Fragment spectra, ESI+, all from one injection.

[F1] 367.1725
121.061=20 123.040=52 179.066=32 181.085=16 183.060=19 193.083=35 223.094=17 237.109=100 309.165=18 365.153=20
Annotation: Ion C17H28NaO7+, likely [M+Na]+ of C17H28O7; structure open. This scan alone may not settle the call. Confidence 0.78. RT = 623 s.
Peaks: 121.061 C6H10NaO+; 179.066 C8H12NaO3+; 181.085 C10H13O3+; 183.060 C7H12NaO4+

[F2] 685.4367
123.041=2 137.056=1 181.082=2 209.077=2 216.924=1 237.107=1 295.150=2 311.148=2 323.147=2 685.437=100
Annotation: Composition C42H63NaO4P+; not identified further. This ion alone may not settle the call. RT = 661 s

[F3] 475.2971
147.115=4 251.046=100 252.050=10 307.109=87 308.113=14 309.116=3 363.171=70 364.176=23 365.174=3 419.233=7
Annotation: Ion C28H44O4P+, likely [M+H]+ of C28H43O4P; structure open. Class: Organic phosphoric acids and derivatives. Confidence 0.90. RT = 479 s.
Peaks: 307.109 C16H20O4P+; 363.171 C20H28O4P+; 419.233 C24H36O4P+
Candidates for C28H43O4P [M+H]+, with the chance of each: bis(2,4-ditert-butylphenyl) hydrogen phosphate, CC(C)(C)c1ccc(OP(=O)(O)Oc2ccc(C(C)(C)C)cc2C(C)(C)C)c(C(C)(C)C)c1 0.30; bis(2,6-ditert-butylphenyl) hydrogen phosphate, CC(C)(C)c1cccc(C(C)(C)C)c1OP(=O)(O)Oc1c(C(C)(C)C)cccc1C(C)(C)C 0.07; CC(C)(C)CC(C)(C)c1ccc(OP(=O)(O)Oc2ccc(C(C)(C)CC(C)(C)C)cc2)cc1 0.04; bis(3,5-ditert-butylphenyl) hydrogen phosphate, CC(C)(C)c1cc(OP(=O)(O)Oc2cc(C(C)(C)C)cc(C(C)(C)C)c2)cc(C(C)(C)C)c1 0.03; none of these 0.56

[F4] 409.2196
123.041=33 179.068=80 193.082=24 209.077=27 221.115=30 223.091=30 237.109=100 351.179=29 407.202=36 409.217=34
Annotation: Candidate ion formulas, none certain: C20H34NaO7+ (score 0.15, explains 88%). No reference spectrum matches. RT = 640 s

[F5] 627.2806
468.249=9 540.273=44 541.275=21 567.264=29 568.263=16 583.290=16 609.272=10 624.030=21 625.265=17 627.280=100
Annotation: Tentative composition C35H39N4O7+. This scan alone may not settle the call. Confidence 0.72. RT = 473 s.
Peaks: 540.273 C34H38NO5+; 583.290 C34H39N4O5+; 609.272 C35H37N4O6+; 627.280 precursor
Candidates for C35H38N4O7 [M+H]+, with the chance of each: CCC1c2cc3[nH]c4c(c3C)C(=O)C(O)(C(=O)OC)c4c3nc(cc4[nH]c(cc(n2)C1C)c(C(C)=O)c4C)C(C)C3CCC(=O)O 0.25; none of these 0.75

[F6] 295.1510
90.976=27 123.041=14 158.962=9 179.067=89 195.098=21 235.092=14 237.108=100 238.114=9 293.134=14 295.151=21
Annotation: Tentative composition C14H24NaO5+. Confidence 0.80. RT = 695 s.
Peaks: 179.067 C8H12NaO3+; 195.098 C9H16NaO3+; 235.092 C11H16NaO4+; 295.151 precursor
Candidates for C14H24O5 [M+Na]+, with the chance of each: 1,2-bis[(4S)-2,2-dimethyl-1,3-dioxolan-4-yl]but-3-en-2-ol, C=CC(O)(CC1COC(C)(C)O1)C1COC(C)(C)O1 0.16; none of these 0.84

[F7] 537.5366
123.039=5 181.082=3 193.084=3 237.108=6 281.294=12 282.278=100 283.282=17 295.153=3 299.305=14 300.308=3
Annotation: [M+H]+ of C34H68N2O2; a weak lead is N-[2-(hexadecanoylamino)ethyl]hexadecanamide, CCCCCCCCCCCCCCCC(=O)NCCNC(=O)CCCCCCCCCCCCCCC or something close to it. Class: Fatty Acyls. Confidence 0.64. RT = 679 s.
Peaks: 281.294 C18H37N2+; 282.278 C18H36NO+; 299.305 C18H39N2O+
Candidates for C34H68N2O2 [M+H]+, with the chance of each: N-[2-(hexadecanoylamino)ethyl]hexadecanamide, CCCCCCCCCCCCCCCC(=O)NCCNC(=O)CCCCCCCCCCCCCCC 0.64; none of these 0.36

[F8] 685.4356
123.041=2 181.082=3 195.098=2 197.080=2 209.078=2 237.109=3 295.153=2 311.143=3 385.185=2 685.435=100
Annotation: Tentative composition C42H63NaO4P+. This ion alone may not settle the call. RT = 656 s

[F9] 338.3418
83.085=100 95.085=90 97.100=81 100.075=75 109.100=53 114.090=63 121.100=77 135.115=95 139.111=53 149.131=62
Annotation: Ion C22H44NO+, likely [M+H]+ of C22H43NO; structure open. Class: Fatty Acyls. Confidence 0.95. RT = 582 s.
Peaks: 83.085 C6H11+; 95.085 C7H11+; 97.100 C7H13+; 100.075 C5H10NO+; 109.100 C8H13+; 114.090 C6H12NO+; 121.100 C9H13+; 135.115 C10H15+; 139.111 C9H15O+; 149.131 C11H17+

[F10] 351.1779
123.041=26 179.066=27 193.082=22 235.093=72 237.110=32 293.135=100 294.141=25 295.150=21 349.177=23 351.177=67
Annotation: Ion C17H28NaO6+, likely [M+Na]+ of C17H28O6; structure open. Confidence 0.81. RT = 636 s.
Peaks: 179.066 C8H12NaO3+; 193.082 C9H14NaO3+; 235.093 C11H16NaO4+; 237.110 C13H17O4+; 351.177 precursor

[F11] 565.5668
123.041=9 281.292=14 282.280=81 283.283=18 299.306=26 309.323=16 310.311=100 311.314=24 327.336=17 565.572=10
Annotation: [M+H]+ of C36H72N2O2; probably N-[2-(hexadecanoylamino)ethyl]octadecanamide, CCCCCCCCCCCCCCCCCC(=O)NCCNC(=O)CCCCCCCCCCCCCCC or a near isomer. Confidence 0.71. RT = 546 s.
Peaks: 281.292 C18H37N2+; 282.280 C18H36NO+; 299.306 C18H39N2O+; 309.323 C20H41N2+; 310.311 C20H40NO+; 327.336 C20H43N2O+
Candidates for C36H72N2O2 [M+H]+, with the chance of each: N-[2-(hexadecanoylamino)ethyl]octadecanamide, CCCCCCCCCCCCCCCCCC(=O)NCCNC(=O)CCCCCCCCCCCCCCC 0.71; none of these 0.29

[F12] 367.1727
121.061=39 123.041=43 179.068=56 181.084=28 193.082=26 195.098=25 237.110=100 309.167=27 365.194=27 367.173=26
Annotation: Tentative composition C19H23N6S+. This scan alone may not settle the call. RT = 686 s

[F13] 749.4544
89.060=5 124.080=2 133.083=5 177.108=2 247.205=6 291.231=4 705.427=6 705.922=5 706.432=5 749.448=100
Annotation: Tentative composition C34H69O17+. This scan alone may not settle the call. Confidence 0.74. RT = 413 s.
Peaks: 89.060 C4H9O2+; 247.205 C17H27O+; 291.231 C19H31O2+; 705.427 C32H65O16+; 749.448 precursor
Candidates for C34H70O18 [M+H-H2O]+, with the chance of each: HO-PEG17-OH, OCCOCCOCCOCCOCCOCCOCCOCCOCCOCCOCCOCCOCCOCCOCCOCCOCCO 0.30; none of these 0.70

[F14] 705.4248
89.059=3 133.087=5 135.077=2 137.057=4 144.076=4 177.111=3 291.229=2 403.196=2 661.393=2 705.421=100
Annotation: Tentative composition C32H65O16+. This scan alone may not settle the call. Confidence 0.76. RT = 415 s.
Peaks: 89.059 C4H9O2+; 137.057 C8H9O2+; 177.111 C8H17O4+; 291.229 C19H31O2+; 661.393 C30H61O15+; 705.421 precursor
Candidates for C32H66O17 [M+H-H2O]+, with the chance of each: HO-PEG16-OH, OCCOCCOCCOCCOCCOCCOCCOCCOCCOCCOCCOCCOCCOCCOCCOCCO 0.30; none of these 0.70

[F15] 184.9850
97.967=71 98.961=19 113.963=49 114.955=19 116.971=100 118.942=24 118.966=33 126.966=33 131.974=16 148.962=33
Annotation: Reads as inorganic or metal-containing ion. Confidence 0.80. RT = 735 s

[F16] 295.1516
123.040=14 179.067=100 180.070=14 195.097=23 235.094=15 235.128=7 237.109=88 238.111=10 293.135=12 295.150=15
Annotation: Tentative composition C14H24NaO5+. Confidence 0.80. RT = 600 s.
Peaks: 179.067 C8H12NaO3+; 195.097 C9H16NaO3+; 235.094 C11H16NaO4+; 235.128 C12H20NaO3+; 295.150 precursor
Candidates for C14H24O5 [M+Na]+, with the chance of each: 1,2-bis[(4S)-2,2-dimethyl-1,3-dioxolan-4-yl]but-3-en-2-ol, C=CC(O)(CC1COC(C)(C)O1)C1COC(C)(C)O1 0.16; none of these 0.84

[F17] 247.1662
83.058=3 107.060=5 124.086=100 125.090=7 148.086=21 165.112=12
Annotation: Tentative composition C12H19N6+. Confidence 0.74. RT = 693 s.
Peaks: 107.060 C6H7N2+; 124.086 C6H10N3+; 148.086 C8H10N3+; 165.112 C8H13N4+

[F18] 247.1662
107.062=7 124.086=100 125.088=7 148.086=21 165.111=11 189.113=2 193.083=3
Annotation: Tentative composition C12H19N6+. Confidence 0.74. RT = 658 s.
Peaks: 124.086 C6H10N3+; 148.086 C8H10N3+; 165.111 C8H13N4+

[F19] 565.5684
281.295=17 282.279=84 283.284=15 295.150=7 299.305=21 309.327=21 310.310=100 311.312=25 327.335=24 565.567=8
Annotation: [M+H]+ of C36H72N2O2; probably N-[2-(hexadecanoylamino)ethyl]octadecanamide, CCCCCCCCCCCCCCCCCC(=O)NCCNC(=O)CCCCCCCCCCCCCCC or a near isomer. Confidence 0.72. RT = 558 s.
Peaks: 281.295 C18H37N2+; 282.279 C18H36NO+; 299.305 C18H39N2O+; 309.327 C20H41N2+; 310.310 C20H40NO+; 327.335 C20H43N2O+; 565.567 precursor
Candidates for C36H72N2O2 [M+H]+, with the chance of each: N-[2-(hexadecanoylamino)ethyl]octadecanamide, CCCCCCCCCCCCCCCCCC(=O)NCCNC(=O)CCCCCCCCCCCCCCC 0.72; none of these 0.28

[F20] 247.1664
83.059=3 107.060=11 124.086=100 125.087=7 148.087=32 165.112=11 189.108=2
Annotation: Tentative composition C12H19N6+. Confidence 0.74. RT = 594 s.
Peaks: 107.060 C6H7N2+; 124.086 C6H10N3+; 148.087 C8H10N3+; 165.112 C8H13N4+

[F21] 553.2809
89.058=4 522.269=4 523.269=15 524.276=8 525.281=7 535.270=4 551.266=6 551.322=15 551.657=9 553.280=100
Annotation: Losses from the precursor: H2O to 535.270, CO to 525.281, CH2O to 523.269. By mass alone: 89.058 C4H9O2+. Often a marker: 89.058 (polyethylene glycol unit); isomers are possible. No formula scored well. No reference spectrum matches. RT = 414 s

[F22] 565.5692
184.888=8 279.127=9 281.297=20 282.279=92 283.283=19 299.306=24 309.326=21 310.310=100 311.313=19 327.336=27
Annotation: [M+H]+ of C36H72N2O2; probably N-[2-(hexadecanoylamino)ethyl]octadecanamide, CCCCCCCCCCCCCCCCCC(=O)NCCNC(=O)CCCCCCCCCCCCCCC or a near isomer. Confidence 0.71. RT = 544 s.
Peaks: 282.279 C18H36NO+; 299.306 C18H39N2O+; 309.326 C20H41N2+; 310.310 C20H40NO+; 327.336 C20H43N2O+
Candidates for C36H72N2O2 [M+H]+, with the chance of each: N-[2-(hexadecanoylamino)ethyl]octadecanamide, CCCCCCCCCCCCCCCCCC(=O)NCCNC(=O)CCCCCCCCCCCCCCC 0.71; none of these 0.29

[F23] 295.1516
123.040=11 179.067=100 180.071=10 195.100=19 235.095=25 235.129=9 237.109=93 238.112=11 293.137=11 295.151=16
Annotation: Tentative composition C14H24NaO5+. Confidence 0.80. RT = 631 s.
Peaks: 179.067 C8H12NaO3+; 195.100 C11H15O3+; 235.129 C12H20NaO3+; 295.151 precursor
Candidates for C14H24O5 [M+Na]+, with the chance of each: 1,2-bis[(4S)-2,2-dimethyl-1,3-dioxolan-4-yl]but-3-en-2-ol, C=CC(O)(CC1COC(C)(C)O1)C1COC(C)(C)O1 0.16; none of these 0.84

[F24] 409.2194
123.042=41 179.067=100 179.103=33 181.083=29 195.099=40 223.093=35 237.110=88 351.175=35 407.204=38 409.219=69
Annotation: Tentative composition C20H34NaO7+. This scan alone may not settle the call. Confidence 0.74. RT = 705 s.
Peaks: 179.067 C8H12NaO3+; 179.103 C9H16NaO2+; 181.083 C8H14NaO3+; 409.219 precursor

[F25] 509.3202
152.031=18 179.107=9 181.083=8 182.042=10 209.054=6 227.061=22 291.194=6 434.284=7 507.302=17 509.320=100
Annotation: Ion C25H46N2NaO7+, likely [M+Na]+ of C25H46N2O7; structure open. This scan alone may not settle the call. Confidence 0.86. RT = 363 s.
Peaks: 152.031 C5H7NNaO3+; 227.061 C7H12N2NaO5+; 291.194 C18H27O3+; 434.284 C23H41NNaO5+; 509.320 precursor

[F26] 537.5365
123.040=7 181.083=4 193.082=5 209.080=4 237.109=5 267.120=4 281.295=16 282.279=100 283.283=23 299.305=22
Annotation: [M+H]+ of C34H68N2O2; a weak lead is N-[2-(hexadecanoylamino)ethyl]hexadecanamide, CCCCCCCCCCCCCCCC(=O)NCCNC(=O)CCCCCCCCCCCCCCC or something close to it. Class: Fatty Acyls. Confidence 0.64. RT = 674 s.
Peaks: 281.295 C18H37N2+; 282.279 C18H36NO+; 299.305 C18H39N2O+
Candidates for C34H68N2O2 [M+H]+, with the chance of each: N-[2-(hexadecanoylamino)ethyl]hexadecanamide, CCCCCCCCCCCCCCCC(=O)NCCNC(=O)CCCCCCCCCCCCCCC 0.64; none of these 0.36

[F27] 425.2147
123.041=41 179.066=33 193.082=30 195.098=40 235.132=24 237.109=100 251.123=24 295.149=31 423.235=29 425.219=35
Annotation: Ion C20H34NaO8+, likely [M+Na]+ of C20H34O8; structure open. Confidence 0.89. RT = 709 s.
Peaks: 179.066 C8H12NaO3+; 193.082 C9H14NaO3+; 235.132 C14H19O3+; 251.123 C12H20NaO4+

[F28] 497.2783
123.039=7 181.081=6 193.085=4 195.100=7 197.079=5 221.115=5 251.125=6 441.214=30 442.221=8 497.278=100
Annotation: [M+H]+ of C24H40N4O5S; best candidate, uncertain: Cc1c(C)c(S(=O)(=O)NC(N)=NCCCC(N)C(=O)OC(C)(C)C)c(C)c2c1OC(C)(C)CC2. This scan alone may not settle the call. Confidence 0.53. RT = 479 s.
Peaks: 181.081 C5H13N2O5+; 193.085 C11H13O3+; 195.100 C11H15O3+; 221.115 C13H17O3+; 441.214 C20H33N4O5S+; 497.278 precursor
Candidates for C24H40N4O5S [M+H]+, with the chance of each: Cc1c(C)c(S(=O)(=O)NC(N)=NCCCC(N)C(=O)OC(C)(C)C)c(C)c2c1OC(C)(C)CC2 0.53; none of these 0.47

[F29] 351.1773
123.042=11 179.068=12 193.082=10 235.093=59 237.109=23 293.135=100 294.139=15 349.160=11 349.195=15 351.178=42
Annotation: Ion C17H28NaO6+, likely [M+Na]+ of C17H28O6; structure open. RT = 668 s

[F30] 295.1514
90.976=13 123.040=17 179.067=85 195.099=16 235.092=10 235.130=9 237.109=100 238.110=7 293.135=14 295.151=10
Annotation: Tentative composition C14H24NaO5+. Confidence 0.80. RT = 663 s.
Peaks: 179.067 C8H12NaO3+; 235.092 C11H16NaO4+; 235.130 C12H20NaO3+; 295.151 precursor
Candidates for C14H24O5 [M+Na]+, with the chance of each: 1,2-bis[(4S)-2,2-dimethyl-1,3-dioxolan-4-yl]but-3-en-2-ol, C=CC(O)(CC1COC(C)(C)O1)C1COC(C)(C)O1 0.16; none of these 0.84

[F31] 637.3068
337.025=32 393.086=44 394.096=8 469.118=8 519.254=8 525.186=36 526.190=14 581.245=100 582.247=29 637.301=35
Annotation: No formula scored well. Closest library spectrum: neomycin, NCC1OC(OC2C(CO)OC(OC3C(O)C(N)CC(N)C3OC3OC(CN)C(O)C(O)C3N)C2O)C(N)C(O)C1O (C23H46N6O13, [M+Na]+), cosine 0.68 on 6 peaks; too weak to name it. RT = 491 s

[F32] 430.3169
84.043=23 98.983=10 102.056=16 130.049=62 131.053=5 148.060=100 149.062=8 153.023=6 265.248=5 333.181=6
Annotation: [M+H]+ of C23H43NO6; a weak lead is 2-(12-hydroxyoctadecanoylamino)pentanedioic acid, CCCCCCC(O)CCCCCCCCCCC(=O)NC(CCC(=O)O)C(=O)O or something close to it. Class: Carboxylic acids and derivatives. Confidence 0.53. RT = 374 s.
Peaks: 84.043 C4H6NO+; 102.056 C4H8NO2+; 130.049 C5H8NO3+; 148.060 C5H10NO4+; 265.248 C18H33O+
Candidates for C23H43NO6 [M+H]+, with the chance of each: 2-(12-hydroxyoctadecanoylamino)pentanedioic acid, CCCCCCC(O)CCCCCCCCCCC(=O)NC(CCC(=O)O)C(=O)O 0.33; 3-hydroxyoctadecanoyl glutamic acid, CCCCCCCCCCCCCCCC(O)CC(=O)NC(CCC(=O)O)C(=O)O (in silico) 0.06; none of these 0.61

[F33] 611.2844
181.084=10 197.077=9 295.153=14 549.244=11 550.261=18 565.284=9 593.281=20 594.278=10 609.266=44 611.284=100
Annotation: Tentative composition C35H39N4O6+. Class: Tetrapyrroles and derivatives. Confidence 0.80. RT = 471 s.
Peaks: 181.084 C10H13O3+; 197.077 C5H13N2O6+; 549.244 C33H33N4O4+; 550.261 C34H36N3O4+; 611.284 precursor
Candidates for C35H38N4O6 [M+H]+, with the chance of each: C=Cc1c2[nH]c(c1C)C=c1[nH]c(c(CCC(=O)O)c1C)=Cc1[nH]c(c(C)c1CCC(=O)O)C=c1[nH]c(c(C)c1CCC(=O)O)=C2 0.11; none of these 0.89

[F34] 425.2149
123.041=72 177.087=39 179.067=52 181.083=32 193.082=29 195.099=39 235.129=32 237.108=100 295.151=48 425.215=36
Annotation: Ion C20H34NaO8+, likely [M+Na]+ of C20H34O8; structure open. Confidence 0.90. RT = 646 s.
Peaks: 177.087 C9H14NaO2+; 193.082 C9H14NaO3+; 425.215 precursor

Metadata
Source: Ceratotherium simum simum
Mass spectrometer: maXis
Preparation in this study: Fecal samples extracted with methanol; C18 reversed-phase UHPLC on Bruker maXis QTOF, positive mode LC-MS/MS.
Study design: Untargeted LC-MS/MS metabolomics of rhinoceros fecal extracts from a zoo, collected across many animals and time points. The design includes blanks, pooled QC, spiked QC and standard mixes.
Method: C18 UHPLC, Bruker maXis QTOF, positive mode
Extract: methanol
Material: feces
Dataset: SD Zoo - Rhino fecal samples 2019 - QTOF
Tags: rhino, transition, fecal metabolome
